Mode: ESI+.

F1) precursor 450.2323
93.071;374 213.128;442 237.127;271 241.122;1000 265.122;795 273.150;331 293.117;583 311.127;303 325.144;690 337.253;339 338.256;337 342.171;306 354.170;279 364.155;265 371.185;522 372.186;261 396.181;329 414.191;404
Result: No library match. No confident formula. Fragments with one fitting formula: 93.071 C7H9+. RT = 8.0 min

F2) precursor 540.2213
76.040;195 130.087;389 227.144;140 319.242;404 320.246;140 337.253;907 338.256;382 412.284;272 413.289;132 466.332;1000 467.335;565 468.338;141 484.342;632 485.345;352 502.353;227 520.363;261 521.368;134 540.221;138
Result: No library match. No confident formula. Fragments with one fitting formula: 76.040 C2H6NO2+. RT = 8.1 min

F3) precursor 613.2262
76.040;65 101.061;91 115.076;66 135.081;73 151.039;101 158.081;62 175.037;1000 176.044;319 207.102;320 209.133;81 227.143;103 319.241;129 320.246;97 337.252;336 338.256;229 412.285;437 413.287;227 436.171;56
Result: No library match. No confident formula. Fragments with one fitting formula: 115.076 C6H11O2+, 101.061 C5H9O2+, 76.040 C2H6NO2+. RT = 8.0 min

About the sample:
Sample origin: Fusarium fujikuroi
Acquired on: Q Exactive
This injection: medium: low-nitrogen ICI medium (6 mM NH4NO3); treatment: unconditioned medium control; material: culture extract
Title: Fusarium
